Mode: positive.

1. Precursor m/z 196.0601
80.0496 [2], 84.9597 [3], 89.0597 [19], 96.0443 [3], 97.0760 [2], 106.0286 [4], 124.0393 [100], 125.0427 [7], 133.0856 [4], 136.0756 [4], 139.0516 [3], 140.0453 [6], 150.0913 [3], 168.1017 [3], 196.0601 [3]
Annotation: Ion C9H10NO4+, likely [M+H]+ of C9H9NO4; structure open. Class: Benzene and substituted derivatives. This scan alone may not settle the call. Elutes at 48 s.
Peaks:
  m/z 124.0393 C6H6NO2+ loss of C3H4O2
  m/z 196.0601 C9H10NO4+ (precursor)
Chance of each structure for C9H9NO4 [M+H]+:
  3-Acetamido-4-hydroxybenzoic acid, CC(=O)Nc1cc(C(=O)O)ccc1O, p=0.12
  not listed, p=0.88

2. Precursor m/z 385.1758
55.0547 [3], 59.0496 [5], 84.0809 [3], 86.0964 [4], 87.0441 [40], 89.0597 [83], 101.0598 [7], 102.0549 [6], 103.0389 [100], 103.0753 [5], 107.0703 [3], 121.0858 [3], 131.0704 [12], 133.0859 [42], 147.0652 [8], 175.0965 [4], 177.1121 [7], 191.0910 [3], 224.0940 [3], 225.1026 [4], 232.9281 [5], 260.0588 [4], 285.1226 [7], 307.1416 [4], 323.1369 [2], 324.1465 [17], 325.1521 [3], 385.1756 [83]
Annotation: Ion formula probably C21H25N2O5+. Elutes at 139 s.
Peaks:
  m/z 59.0496 C3H7O+
  m/z 87.0441 C4H7O2+
  m/z 101.0598 C5H9O2+
  m/z 102.0549 C4H8NO2+
  m/z 103.0389 C4H7O3+
  m/z 103.0753 C5H11O2+
  m/z 131.0704 C6H11O3+
  m/z 147.0652 C6H11O4+
  m/z 175.0965 C8H15O4+
  m/z 285.1226 C16H17N2O3+
  m/z 324.1465 C19H20N2O3+•
  m/z 385.1756 C21H25N2O5+ (precursor)

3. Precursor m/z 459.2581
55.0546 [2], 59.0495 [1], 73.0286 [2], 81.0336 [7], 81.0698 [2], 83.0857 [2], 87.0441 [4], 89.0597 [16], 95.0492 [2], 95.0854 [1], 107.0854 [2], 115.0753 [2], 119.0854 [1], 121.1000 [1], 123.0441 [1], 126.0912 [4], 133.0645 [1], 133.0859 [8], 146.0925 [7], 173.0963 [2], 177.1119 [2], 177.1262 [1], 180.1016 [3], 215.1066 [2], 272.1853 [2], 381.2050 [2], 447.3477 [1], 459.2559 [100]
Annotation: Low-mass fragments fit 123.0441 C7H7O2+, 119.0854 C9H11+, 107.0854 C8H11+, 95.0854 C7H11+, 95.0492 C6H7O+, 89.0597 C4H9O2+, 87.0441 C4H7O2+, 83.0857 C6H11+, 81.0698 C6H9+, 81.0336 C5H5O+, 73.0286 C3H5O2+, 55.0546 C4H7+. Often a marker: 89.0597 (polyethylene glycol unit); isomers are possible. Elutes at 249 s.

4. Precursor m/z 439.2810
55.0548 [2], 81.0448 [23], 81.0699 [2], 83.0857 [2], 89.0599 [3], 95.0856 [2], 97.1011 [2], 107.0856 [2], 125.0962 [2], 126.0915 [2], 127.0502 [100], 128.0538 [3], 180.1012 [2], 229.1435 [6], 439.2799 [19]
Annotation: Ion formula probably C26H40NaO4+. This ion alone may not settle the call. Some main peaks are unassigned, so the spectrum may be mixed. Elutes at 248 s.

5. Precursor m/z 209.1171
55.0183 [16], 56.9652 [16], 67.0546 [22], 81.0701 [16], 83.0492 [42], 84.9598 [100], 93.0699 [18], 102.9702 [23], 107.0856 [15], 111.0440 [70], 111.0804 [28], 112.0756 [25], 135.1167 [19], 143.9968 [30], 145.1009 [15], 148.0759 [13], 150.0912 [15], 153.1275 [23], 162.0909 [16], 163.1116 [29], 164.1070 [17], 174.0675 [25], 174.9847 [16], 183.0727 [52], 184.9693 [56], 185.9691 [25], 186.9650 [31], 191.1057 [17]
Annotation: The ion is C12H17O3+. Possibly formed in the source. Some main peaks are unassigned, so the spectrum may be mixed. Elutes at 207 s.

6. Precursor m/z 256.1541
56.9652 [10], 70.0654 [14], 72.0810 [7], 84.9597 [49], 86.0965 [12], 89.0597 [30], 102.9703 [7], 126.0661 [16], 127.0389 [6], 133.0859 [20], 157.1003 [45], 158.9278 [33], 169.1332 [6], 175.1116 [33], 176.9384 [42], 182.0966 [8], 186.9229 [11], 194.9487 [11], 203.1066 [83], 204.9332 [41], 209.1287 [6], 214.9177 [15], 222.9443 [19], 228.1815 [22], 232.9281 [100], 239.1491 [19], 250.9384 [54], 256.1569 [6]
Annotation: Ion C13H22NO4+, likely [M+NH4]+ of C13H18O4; structure open. Some main peaks are unassigned, so the spectrum may be mixed. Elutes at 173 s.

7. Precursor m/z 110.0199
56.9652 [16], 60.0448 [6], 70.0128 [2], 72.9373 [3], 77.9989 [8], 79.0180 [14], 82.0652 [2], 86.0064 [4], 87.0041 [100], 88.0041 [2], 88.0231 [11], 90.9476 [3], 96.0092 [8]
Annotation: Unassigned. Elutes at 244 s.

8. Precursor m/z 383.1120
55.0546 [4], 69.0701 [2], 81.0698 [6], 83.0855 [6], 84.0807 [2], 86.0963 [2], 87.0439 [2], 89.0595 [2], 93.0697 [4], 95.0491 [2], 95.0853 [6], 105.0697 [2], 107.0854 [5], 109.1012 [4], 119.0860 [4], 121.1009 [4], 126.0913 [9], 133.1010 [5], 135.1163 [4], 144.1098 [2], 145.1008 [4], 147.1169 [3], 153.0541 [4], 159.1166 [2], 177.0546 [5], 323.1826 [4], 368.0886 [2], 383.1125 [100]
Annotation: Low-mass fragments fit 159.1166 C12H15+, 147.1169 C11H15+, 145.1008 C11H13+, 135.1163 C10H15+, 126.0913 C7H12NO+, 121.1009 C9H13+, 119.0860 C9H11+, 109.1012 C8H13+, 107.0854 C8H11+, 105.0697 C8H9+, 95.0853 C7H11+, 93.0697 C7H9+, 89.0595 C4H9O2+, 87.0439 C4H7O2+, 86.0963 C5H12N+, 84.0807 C5H10N+, 83.0855 C6H11+, 81.0698 C6H9+, 69.0701 C5H9+, 55.0546 C4H7+. Often a marker: 89.0595 (polyethylene glycol unit), 86.0963 (leucine or isoleucine immonium), 84.0807 (lysine or pipecolate immonium); isomers are possible. Elutes at 258 s.

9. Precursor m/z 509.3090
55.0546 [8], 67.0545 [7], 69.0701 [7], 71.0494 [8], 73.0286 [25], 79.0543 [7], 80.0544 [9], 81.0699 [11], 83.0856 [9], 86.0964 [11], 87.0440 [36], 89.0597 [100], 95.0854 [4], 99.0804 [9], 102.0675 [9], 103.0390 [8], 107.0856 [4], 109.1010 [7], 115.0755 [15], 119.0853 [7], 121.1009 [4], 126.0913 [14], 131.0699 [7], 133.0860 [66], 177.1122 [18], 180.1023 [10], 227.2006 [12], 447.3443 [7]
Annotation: Low-mass fragments fit 119.0853 C9H11+, 115.0755 C6H11O2+, 109.1010 C8H13+, 103.0390 C4H7O3+, 89.0597 C4H9O2+, 87.0440 C4H7O2+, 86.0964 C5H12N+, 83.0856 C6H11+, 81.0699 C6H9+, 79.0543 C6H7+, 73.0286 C3H5O2+, 71.0494 C4H7O+, 69.0701 C5H9+, 67.0545 C5H7+, 55.0546 C4H7+. Often a marker: 89.0597 (polyethylene glycol unit); isomers are possible. Elutes at 233 s.

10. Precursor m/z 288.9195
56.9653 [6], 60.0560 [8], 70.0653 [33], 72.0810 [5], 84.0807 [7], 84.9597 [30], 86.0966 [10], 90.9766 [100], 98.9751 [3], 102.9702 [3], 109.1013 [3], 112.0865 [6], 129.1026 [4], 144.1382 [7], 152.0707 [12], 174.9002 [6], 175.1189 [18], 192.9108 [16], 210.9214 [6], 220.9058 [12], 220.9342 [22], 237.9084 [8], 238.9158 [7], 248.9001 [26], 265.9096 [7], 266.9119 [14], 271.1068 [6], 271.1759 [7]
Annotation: Likely inorganic or metal-containing ion. Elutes at 96 s.

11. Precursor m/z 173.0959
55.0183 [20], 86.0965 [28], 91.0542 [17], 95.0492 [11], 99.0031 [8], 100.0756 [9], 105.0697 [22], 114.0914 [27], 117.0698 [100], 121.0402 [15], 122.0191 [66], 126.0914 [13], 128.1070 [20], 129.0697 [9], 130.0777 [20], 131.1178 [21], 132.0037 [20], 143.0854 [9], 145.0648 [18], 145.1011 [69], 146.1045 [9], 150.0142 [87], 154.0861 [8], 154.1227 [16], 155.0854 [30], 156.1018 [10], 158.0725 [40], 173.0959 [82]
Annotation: Losses from the precursor: H2O to 155.0854, CO to 145.1011, C2H4 to 145.0648, C6H6 to 95.0492. Low-mass fragments fit 155.0854 C12H11+, 145.1011 C11H13+, 143.0854 C11H11+, 129.0697 C10H9+, 117.0698 C9H9+, 105.0697 C8H9+, 95.0492 C6H7O+, 91.0542 C7H7+, 55.0183 C3H3O+. Often a marker: 91.0542 (benzyl or tropylium); isomers are possible. Elutes at 225 s.

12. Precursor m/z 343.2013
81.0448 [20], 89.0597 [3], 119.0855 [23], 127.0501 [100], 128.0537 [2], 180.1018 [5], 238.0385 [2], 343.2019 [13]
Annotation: Ion formula probably C20H27N2O3+. Elutes at 248 s.
Peaks:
  m/z 81.0448 C4H5N2+
  m/z 119.0855 C9H11+
  m/z 127.0501 C5H7N2O2+
  m/z 180.1018 C10H14NO2+
  m/z 343.2019 C20H27N2O3+ (precursor)

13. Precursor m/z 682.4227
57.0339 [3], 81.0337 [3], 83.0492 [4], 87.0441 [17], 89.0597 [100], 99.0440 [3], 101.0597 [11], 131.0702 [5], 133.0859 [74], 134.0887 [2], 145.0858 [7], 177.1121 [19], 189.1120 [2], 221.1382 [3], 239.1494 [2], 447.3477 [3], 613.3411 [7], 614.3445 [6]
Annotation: Ion C29H64NO16+, likely [M+NH4]+ of C29H60O16; structure open. This scan alone may not settle the call. Elutes at 179 s.
Peaks:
  m/z 87.0441 C4H7O2+
  m/z 89.0597 C4H9O2+
  m/z 101.0597 C5H9O2+
  m/z 131.0702 C6H11O3+
  m/z 145.0858 C7H13O3+
  m/z 177.1121 C8H17O4+

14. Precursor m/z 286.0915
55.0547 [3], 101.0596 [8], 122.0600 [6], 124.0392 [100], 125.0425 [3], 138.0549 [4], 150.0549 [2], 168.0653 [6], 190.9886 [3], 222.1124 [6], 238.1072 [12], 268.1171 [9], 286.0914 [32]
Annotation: Ion formula probably C12H16NO7+. Elutes at 21 s.
Peaks:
  m/z 101.0596 C5H9O2+
  m/z 122.0600 C7H8NO+
  m/z 124.0392 C6H6NO2+
  m/z 138.0549 C7H8NO2+
  m/z 168.0653 C8H10NO3+
  m/z 286.0914 C12H16NO7+ (precursor)
Chance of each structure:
  N-Glucosylnicotinate, O=C(O)c1ccc[n+](C2OC(CO)C(O)C(O)C2O)c1 as [M]+, p=0.07
  O=C(OC1OC(CO)C(O)C(O)C1O)c1cccnc1 as [M+H]+ (in silico), p=0.03
  not listed, p=0.90

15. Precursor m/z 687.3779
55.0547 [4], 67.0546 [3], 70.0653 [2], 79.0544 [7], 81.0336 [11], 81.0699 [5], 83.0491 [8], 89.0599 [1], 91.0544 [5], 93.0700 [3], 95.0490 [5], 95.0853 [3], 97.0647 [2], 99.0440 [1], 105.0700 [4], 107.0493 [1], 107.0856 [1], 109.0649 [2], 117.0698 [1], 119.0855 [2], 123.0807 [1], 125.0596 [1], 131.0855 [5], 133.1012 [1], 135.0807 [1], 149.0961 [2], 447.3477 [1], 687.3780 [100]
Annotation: Low-mass fragments fit 149.0961 C10H13O+, 135.0807 C9H11O+, 131.0855 C10H11+, 123.0807 C8H11O+, 119.0855 C9H11+, 117.0698 C9H9+, 109.0649 C7H9O+, 107.0856 C8H11+, 107.0493 C7H7O+, 105.0700 C8H9+, 95.0853 C7H11+, 93.0700 C7H9+, 91.0544 C7H7+, 89.0599 C4H9O2+, 81.0699 C6H9+, 81.0336 C5H5O+, 79.0544 C6H7+, 70.0653 C4H8N+, 67.0546 C5H7+, 55.0547 C4H7+. Often a marker: 91.0544 (benzyl or tropylium); isomers are possible. Elutes at 179 s.

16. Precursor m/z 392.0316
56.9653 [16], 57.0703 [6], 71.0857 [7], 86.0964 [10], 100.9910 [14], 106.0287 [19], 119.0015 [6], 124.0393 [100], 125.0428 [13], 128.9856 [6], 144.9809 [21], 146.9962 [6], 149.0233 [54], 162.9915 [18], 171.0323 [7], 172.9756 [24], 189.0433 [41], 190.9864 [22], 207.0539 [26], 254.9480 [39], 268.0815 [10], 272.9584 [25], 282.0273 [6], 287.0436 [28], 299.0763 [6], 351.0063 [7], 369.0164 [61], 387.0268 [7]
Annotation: Low-mass fragments fit 124.0393 C6H6NO2+, 86.0964 C5H12N+, 71.0857 C5H11+, 57.0703 C4H9+. Elutes at 35 s.

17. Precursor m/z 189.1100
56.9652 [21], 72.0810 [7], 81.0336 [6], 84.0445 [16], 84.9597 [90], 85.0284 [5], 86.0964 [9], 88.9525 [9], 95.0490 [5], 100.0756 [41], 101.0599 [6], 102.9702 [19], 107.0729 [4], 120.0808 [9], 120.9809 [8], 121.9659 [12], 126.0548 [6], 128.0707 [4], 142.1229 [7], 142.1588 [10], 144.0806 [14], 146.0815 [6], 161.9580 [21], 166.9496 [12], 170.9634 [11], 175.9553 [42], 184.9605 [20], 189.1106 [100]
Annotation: Ion formula probably C12H14NO+. What was isolated is the M+1 isotope of that ion. Elutes at 100 s.

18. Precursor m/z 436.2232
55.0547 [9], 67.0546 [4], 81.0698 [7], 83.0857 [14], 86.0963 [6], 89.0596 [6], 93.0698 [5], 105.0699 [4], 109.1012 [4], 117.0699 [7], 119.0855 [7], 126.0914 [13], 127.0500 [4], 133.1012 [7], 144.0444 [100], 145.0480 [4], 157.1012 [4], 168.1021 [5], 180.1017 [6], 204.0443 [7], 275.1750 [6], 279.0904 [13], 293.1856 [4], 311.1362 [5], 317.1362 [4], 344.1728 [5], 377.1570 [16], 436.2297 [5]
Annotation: Low-mass fragments fit 126.0914 C7H12NO+, 119.0855 C9H11+, 117.0699 C9H9+, 93.0698 C7H9+, 89.0596 C4H9O2+, 86.0963 C5H12N+, 83.0857 C6H11+, 81.0698 C6H9+, 55.0547 C4H7+. Formula candidates: C25H30N3O4+ 0.38. Elutes at 260 s.

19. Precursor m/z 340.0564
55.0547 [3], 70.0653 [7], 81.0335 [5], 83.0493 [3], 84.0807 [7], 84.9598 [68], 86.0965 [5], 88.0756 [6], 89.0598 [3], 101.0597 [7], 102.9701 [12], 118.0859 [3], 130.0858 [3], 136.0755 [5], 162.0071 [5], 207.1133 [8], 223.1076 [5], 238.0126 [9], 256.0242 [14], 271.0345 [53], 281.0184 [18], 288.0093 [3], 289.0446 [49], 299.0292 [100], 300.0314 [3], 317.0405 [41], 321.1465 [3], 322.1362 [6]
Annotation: Low-mass fragments fit 88.0756 C4H10NO+, 86.0965 C5H12N+, 84.0807 C5H10N+, 81.0335 C5H5O+, 70.0653 C4H8N+. Elutes at 39 s.

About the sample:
Sample origin: Homo sapiens
Instrument: Q Exactive
Study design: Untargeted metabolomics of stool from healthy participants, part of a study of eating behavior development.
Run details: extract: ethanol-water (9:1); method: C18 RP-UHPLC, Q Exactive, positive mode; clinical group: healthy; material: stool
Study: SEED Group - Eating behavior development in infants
Keywords: Metabolomics
